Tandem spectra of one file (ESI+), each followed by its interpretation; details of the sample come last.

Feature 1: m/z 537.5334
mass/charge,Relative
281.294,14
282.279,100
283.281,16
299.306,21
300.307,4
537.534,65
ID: Tentatively N-[2-(hexadecanoylamino)ethyl]hexadecanamide, CCCCCCCCCCCCCCCC(=O)NCCNC(=O)CCCCCCCCCCCCCCC or a related isomer (C34H68N2O2, [M+H]+). Likely class: Fatty Acyls. RT 854 s.
Assigned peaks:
  537.534: C34H69N2O2+ (precursor)
  282.279: C18H36NO+
  281.294: C18H37N2+
Structure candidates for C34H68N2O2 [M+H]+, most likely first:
  40% N-[2-(hexadecanoylamino)ethyl]hexadecanamide, CCCCCCCCCCCCCCCC(=O)NCCNC(=O)CCCCCCCCCCCCCCC
  60% other

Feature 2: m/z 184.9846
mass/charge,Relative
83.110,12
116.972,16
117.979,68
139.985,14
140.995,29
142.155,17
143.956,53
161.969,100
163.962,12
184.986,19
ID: Likely inorganic or metal-containing ion. RT 839 s.

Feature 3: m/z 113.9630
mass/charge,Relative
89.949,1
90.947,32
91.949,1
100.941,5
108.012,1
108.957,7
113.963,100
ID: Likely inorganic or metal-containing ion. RT 890 s.

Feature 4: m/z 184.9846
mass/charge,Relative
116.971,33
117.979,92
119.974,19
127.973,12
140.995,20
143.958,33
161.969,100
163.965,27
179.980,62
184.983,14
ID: Likely inorganic or metal-containing ion. RT 881 s.

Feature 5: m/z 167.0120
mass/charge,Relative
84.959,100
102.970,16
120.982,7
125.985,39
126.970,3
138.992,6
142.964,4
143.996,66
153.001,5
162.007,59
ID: Likely inorganic or metal-containing ion. RT 887 s.

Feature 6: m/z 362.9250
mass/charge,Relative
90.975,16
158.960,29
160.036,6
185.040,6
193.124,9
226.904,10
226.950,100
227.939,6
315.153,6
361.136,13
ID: Likely inorganic or metal-containing ion. This scan alone may not settle the call. RT 874 s.

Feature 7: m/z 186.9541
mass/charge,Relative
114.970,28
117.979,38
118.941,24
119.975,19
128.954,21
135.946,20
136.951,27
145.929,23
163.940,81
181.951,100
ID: Likely inorganic or metal-containing ion. RT 900 s.

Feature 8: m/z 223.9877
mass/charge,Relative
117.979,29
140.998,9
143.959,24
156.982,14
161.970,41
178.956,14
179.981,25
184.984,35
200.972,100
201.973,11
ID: Likely inorganic or metal-containing ion. RT 879 s.

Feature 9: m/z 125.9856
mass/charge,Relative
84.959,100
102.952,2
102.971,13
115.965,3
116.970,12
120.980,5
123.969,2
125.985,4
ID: Probably not a sample metabolite as such: calcium adduct ion, CaC3H4NO2+. RT 885 s.

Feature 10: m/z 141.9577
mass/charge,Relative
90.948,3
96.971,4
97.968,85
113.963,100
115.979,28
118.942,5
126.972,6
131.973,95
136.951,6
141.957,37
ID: Likely inorganic or metal-containing ion. RT 892 s.

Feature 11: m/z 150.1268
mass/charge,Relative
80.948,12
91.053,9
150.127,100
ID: Best ion formula, uncertain: C10H16N+. This scan alone may not settle the call. RT 840 s.

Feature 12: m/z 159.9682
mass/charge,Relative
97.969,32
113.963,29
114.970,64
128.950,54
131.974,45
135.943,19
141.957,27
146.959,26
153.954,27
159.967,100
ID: Likely inorganic or metal-containing ion. RT 889 s.

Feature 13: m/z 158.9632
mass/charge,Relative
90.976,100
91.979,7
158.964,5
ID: Probably not a sample metabolite as such: salt cluster ion, C2H2O4Na3+. RT 865 s.

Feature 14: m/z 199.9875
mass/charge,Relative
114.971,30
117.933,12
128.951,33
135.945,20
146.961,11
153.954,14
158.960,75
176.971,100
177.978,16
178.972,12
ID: Likely inorganic or metal-containing ion. RT 896 s.

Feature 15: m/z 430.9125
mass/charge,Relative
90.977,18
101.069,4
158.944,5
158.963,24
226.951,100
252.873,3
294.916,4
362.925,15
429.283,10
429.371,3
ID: Likely inorganic or metal-containing ion. RT 876 s.

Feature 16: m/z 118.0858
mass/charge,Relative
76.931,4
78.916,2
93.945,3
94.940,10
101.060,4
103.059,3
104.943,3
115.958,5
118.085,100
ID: Best ion formula, uncertain: C5H12NO2+. RT 878 s.

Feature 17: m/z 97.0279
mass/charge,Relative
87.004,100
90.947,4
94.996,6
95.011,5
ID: Best ion formula, uncertain: C5H5O2+. This scan alone may not settle the call. Some main peaks are unassigned, so the spectrum may be mixed. RT 887 s.

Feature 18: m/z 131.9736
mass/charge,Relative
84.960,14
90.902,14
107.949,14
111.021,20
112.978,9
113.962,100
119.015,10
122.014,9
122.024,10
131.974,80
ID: Probably not a sample metabolite as such: iron adduct ion, FeC2H6NO2+. This scan alone may not settle the call. RT 888 s.

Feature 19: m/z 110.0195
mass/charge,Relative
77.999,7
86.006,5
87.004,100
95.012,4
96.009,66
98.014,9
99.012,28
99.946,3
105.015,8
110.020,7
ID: Probably not a sample metabolite as such: magnesium adduct ion, MgC2H7O2Na+. This scan alone may not settle the call. RT 891 s.

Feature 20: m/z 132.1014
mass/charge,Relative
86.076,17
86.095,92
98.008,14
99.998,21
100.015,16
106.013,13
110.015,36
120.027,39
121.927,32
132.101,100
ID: Likely formula C6H13NO2 ([M+H]+, ion C6H14NO2+). Some main peaks are unassigned, so the spectrum may be mixed. RT 843 s.

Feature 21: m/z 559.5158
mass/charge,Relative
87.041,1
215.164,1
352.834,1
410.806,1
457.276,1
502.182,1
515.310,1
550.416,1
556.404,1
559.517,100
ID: Ion formula C34H68N2NaO2+; adduct and structure open. This ion alone may not settle the call. RT 850 s.

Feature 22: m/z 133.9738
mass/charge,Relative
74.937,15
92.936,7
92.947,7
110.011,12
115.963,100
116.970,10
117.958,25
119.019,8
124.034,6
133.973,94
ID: Likely inorganic or metal-containing ion. RT 880 s.

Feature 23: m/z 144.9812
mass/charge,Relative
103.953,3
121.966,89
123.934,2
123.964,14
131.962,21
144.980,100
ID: Likely inorganic or metal-containing ion. RT 865 s.

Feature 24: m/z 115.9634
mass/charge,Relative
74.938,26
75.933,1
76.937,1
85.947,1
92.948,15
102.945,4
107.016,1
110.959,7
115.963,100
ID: Likely inorganic or metal-containing ion. RT 880 s.

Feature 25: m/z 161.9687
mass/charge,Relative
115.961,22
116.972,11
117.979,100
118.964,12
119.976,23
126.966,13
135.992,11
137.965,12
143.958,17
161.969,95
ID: Likely inorganic or metal-containing ion. RT 880 s.

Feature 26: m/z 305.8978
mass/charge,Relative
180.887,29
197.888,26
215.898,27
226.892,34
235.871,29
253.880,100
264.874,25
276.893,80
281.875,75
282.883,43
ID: Likely inorganic or metal-containing ion. RT 895 s.

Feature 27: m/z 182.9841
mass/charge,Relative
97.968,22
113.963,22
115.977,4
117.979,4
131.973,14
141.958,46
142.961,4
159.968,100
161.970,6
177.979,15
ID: Likely inorganic or metal-containing ion. RT 888 s.

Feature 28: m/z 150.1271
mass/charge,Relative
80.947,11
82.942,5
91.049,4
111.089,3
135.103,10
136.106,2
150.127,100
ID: Best ion formula, uncertain: C10H16N+. This scan alone may not settle the call. RT 874 s.

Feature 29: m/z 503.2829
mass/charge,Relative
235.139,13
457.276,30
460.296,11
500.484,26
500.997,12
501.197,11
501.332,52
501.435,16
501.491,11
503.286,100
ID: Neutral losses: CH2O2 to 457.276. RT 843 s.

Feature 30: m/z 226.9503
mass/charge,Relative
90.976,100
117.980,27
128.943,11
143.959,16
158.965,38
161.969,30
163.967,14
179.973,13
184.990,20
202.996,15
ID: Likely inorganic or metal-containing ion. RT 874 s.

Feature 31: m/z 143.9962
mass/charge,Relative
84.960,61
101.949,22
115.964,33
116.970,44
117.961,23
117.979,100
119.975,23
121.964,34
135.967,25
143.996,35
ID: Likely inorganic or metal-containing ion. RT 882 s.

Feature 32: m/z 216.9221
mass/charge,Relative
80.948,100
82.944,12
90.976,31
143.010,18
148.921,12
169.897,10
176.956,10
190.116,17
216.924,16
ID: Likely inorganic or metal-containing ion. RT 866 s.

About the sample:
Organism: Mus musculus
Instrument: maXis
Study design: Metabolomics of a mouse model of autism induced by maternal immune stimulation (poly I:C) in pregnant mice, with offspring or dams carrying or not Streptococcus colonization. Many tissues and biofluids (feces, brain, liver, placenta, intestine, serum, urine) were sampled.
Material: feces
Treatment: saline, Streptococcus
Data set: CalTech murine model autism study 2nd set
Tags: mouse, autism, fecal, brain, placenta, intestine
